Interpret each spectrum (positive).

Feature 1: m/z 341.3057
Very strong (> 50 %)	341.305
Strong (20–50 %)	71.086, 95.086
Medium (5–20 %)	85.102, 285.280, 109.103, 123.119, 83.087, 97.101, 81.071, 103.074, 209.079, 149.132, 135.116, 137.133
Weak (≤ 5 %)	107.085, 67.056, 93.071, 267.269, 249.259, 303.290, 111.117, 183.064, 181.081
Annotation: The ion is C21H41O3+. Another ion of the same compound would help confirm this. Observed at 9.2 min.

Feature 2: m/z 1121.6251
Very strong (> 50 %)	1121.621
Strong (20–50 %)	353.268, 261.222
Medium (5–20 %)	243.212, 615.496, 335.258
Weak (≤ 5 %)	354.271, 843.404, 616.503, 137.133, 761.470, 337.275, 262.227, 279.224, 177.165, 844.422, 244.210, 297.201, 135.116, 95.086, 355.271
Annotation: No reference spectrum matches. No confident formula. By mass alone: 137.133 C10H17+, 95.086 C7H11+. Observed at 9.2 min.

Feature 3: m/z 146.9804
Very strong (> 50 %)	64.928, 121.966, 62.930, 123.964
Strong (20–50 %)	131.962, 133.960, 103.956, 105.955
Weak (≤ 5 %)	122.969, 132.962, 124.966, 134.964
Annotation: Reads as inorganic or metal-containing ion. (p = 0.80). Observed at 9.4 min.

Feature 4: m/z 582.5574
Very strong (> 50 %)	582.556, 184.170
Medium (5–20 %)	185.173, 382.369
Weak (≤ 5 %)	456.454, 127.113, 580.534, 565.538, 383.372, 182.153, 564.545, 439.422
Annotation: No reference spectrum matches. Tentative formulas, best first: C35H72N3O3+ (score 0.28, explains 49%). Observed at 9.4 min.

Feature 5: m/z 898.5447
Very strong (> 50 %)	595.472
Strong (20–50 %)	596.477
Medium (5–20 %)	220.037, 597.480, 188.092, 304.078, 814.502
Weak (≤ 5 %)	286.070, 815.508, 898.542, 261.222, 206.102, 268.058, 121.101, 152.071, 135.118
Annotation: Likely the lipid PI 38:7 (C47H77O13P, [M+NH4]+). (p = 0.81). Observed at 9.5 min.
Peaks: m/z 898.542 precursor; m/z 814.502 C46H73NO9P+; m/z 220.037 C7H11NO5P+; m/z 188.092 C8H14NO4+

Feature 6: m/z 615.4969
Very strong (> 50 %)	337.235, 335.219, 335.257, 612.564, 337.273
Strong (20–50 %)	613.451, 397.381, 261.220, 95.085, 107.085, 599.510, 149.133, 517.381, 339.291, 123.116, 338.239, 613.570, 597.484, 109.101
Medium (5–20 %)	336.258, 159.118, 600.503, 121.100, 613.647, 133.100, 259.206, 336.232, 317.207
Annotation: Tentative composition C39H67O5+. A better scan would help confirm this. Observed at 9.5 min.

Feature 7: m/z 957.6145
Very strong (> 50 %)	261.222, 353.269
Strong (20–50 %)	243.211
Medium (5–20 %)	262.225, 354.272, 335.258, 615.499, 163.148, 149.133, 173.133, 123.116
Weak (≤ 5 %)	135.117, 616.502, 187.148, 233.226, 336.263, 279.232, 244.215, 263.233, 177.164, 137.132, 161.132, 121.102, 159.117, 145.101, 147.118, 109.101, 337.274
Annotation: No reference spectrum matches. No confident formula. By mass alone: 173.133 C13H17+, 163.148 C12H19+, 149.133 C11H17+, 123.116 C9H15+. Observed at 9.6 min.

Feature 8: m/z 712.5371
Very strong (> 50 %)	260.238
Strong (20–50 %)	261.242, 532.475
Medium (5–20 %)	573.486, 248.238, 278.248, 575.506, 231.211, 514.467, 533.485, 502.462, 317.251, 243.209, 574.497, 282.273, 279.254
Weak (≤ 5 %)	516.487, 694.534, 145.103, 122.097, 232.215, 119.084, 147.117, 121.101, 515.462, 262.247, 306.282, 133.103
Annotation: A weak lead: HexCer 34:3;O3, C40H73NO9, [M+H]+. (p = 0.57). Observed at 9.6 min.
Peaks: m/z 575.506 C37H67O4+; m/z 573.486 C37H65O4+; m/z 532.475 C34H62NO3+; m/z 502.462 C33H60NO2+; m/z 278.248 C18H32NO+; m/z 260.238 C18H30N+; m/z 248.238 C17H30N+; m/z 231.211 C17H27+; m/z 122.097 C8H12N+

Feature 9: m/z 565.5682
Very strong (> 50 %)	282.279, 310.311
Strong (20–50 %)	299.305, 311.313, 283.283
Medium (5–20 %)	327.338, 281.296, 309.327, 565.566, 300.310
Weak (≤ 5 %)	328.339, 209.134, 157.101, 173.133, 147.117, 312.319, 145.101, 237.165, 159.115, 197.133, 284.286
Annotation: [M+H]+ of C36H72N2O2; a weak lead is N-[2-(hexadecanoylamino)ethyl]octadecanamide, CCCCCCCCCCCCCCCCCC(=O)NCCNC(=O)CCCCCCCCCCCCCCC or something close to it. (p = 0.52). Observed at 9.7 min.
Peaks: m/z 565.566 precursor; m/z 327.338 C20H43N2O+; m/z 310.311 C20H40NO+; m/z 309.327 C20H41N2+; m/z 299.305 C18H39N2O+; m/z 282.279 C18H36NO+; m/z 281.296 C18H37N2+
Chance of each structure for C36H72N2O2 [M+H]+: N-[2-(hexadecanoylamino)ethyl]octadecanamide, CCCCCCCCCCCCCCCCCC(=O)NCCNC(=O)CCCCCCCCCCCCCCC: 0.42; none of these: 0.58

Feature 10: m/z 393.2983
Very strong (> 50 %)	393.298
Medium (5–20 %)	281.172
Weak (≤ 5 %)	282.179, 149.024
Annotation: Likely formula C22H42O4 ([M+Na]+, ion C22H42NaO4+). (p = 0.88). Observed at 9.8 min.
Peaks: m/z 393.298 precursor; m/z 281.172 C14H26NaO4+
Chance of each structure for C22H42O4 [M+Na]+: Di(2-ethylhexyl) adipate, CCCCC(CC)COC(=O)CCCCC(=O)OCC(CC)CCCC: 0.44; Dioctyl adipate, CCCCCCCCOC(=O)CCCCC(=O)OCCCCCCCC: 0.16; bis(6-methylheptyl) hexanedioate, CC(C)CCCCCOC(=O)CCCCC(=O)OCCCCCC(C)C: 0.03; none of these: 0.37

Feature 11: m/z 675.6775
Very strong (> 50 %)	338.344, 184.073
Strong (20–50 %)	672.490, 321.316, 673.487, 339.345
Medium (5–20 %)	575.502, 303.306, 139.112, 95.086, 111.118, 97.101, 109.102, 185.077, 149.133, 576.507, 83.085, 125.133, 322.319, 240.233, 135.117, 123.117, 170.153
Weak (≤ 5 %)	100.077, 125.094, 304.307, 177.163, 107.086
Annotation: The ion at 338.344 would be the monomer if this is a proton-bound dimer. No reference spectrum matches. No confident formula. By mass alone: 149.133 C11H17+, 139.112 C9H15O+, 135.117 C10H15+, 125.133 C9H17+, 123.117 C9H15+, 109.102 C8H13+, 97.101 C7H13+, 95.086 C7H11+. Observed at 9.8 min.

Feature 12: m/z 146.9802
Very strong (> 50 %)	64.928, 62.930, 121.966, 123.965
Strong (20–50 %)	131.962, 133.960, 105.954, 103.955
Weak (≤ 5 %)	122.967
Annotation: Reads as inorganic or metal-containing ion. (p = 0.80). Observed at 9.9 min.

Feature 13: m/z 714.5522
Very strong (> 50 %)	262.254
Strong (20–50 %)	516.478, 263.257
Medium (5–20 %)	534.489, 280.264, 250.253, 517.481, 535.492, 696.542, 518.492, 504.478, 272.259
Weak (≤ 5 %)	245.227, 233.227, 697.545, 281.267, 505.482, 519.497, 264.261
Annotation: A weak lead: HexCer 34:2;O3, C40H75NO9, [M+H]+. (p = 0.53). Observed at 9.9 min.
Peaks: m/z 696.542 C40H74NO8+; m/z 534.489 C34H64NO3+; m/z 518.492 C34H64NO2+; m/z 516.478 C34H62NO2+; m/z 504.478 C33H62NO2+; m/z 280.264 C18H34NO+; m/z 272.259 C16H34NO2+; m/z 262.254 C18H32N+; m/z 250.253 C17H32N+; m/z 245.227 C18H29+

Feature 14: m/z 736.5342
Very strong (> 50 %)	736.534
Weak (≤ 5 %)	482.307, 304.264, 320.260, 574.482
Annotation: The ion is C40H75NNaO9+. Observed at 10.0 min.

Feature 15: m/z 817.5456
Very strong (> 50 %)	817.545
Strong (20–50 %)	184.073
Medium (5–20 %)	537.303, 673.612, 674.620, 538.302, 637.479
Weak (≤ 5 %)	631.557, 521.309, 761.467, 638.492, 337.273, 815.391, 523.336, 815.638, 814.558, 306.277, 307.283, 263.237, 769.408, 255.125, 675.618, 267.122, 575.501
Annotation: Tentative composition C44H79N2NaO8P+. Another ion of the same compound would help confirm this. Observed at 10.1 min.

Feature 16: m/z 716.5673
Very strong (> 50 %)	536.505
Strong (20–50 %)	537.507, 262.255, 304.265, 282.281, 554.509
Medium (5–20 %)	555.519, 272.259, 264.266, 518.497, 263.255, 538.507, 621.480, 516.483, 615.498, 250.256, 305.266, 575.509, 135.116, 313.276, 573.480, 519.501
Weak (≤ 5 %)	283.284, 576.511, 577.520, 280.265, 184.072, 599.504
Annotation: The ion is C40H78NO9+. A better scan would help confirm this. Observed at 10.1 min.

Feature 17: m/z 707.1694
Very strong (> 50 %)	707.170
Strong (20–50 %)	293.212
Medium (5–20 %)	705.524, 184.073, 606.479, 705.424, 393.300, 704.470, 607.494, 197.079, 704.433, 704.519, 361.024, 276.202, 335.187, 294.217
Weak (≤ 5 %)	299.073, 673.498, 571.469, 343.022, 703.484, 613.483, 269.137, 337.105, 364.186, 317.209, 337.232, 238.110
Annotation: Reads as siloxane background ion. A better scan would help confirm this. (p = 0.93). Observed at 10.2 min.

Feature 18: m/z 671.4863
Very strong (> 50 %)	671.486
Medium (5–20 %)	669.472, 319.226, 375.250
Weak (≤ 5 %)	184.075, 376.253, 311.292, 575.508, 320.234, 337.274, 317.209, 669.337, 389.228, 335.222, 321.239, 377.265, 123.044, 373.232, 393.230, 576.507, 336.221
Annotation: Tentative composition C39H68NaO7+. A better scan would help confirm this. Observed at 10.2 min.

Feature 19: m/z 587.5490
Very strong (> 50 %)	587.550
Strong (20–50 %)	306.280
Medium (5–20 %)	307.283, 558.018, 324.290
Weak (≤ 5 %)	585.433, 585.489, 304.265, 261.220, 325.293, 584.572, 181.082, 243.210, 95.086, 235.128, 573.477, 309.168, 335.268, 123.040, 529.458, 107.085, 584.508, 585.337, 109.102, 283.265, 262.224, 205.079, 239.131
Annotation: [M+Na]+ of C36H72N2O2; a weak lead is N-[2-(hexadecanoylamino)ethyl]octadecanamide, CCCCCCCCCCCCCCCCCC(=O)NCCNC(=O)CCCCCCCCCCCCCCC or something close to it. Another ion of the same compound would help confirm this. (p = 0.68). Observed at 10.2 min.
Peaks: m/z 587.550 precursor; m/z 335.268 C18H36N2NaO2+; m/z 324.290 C20H38NO2+; m/z 306.280 C20H36NO+; m/z 304.265 C20H34NO+; m/z 261.220 C16H30NaO+; m/z 107.085 C8H11+; m/z 95.086 C7H11+

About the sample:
Source given for the study: food metagenome
MS platform: maXis
Extract: ethanol
Material: food and beverage
Method: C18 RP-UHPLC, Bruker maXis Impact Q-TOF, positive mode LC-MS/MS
Study: Global Foodomics dataset 3500
Repository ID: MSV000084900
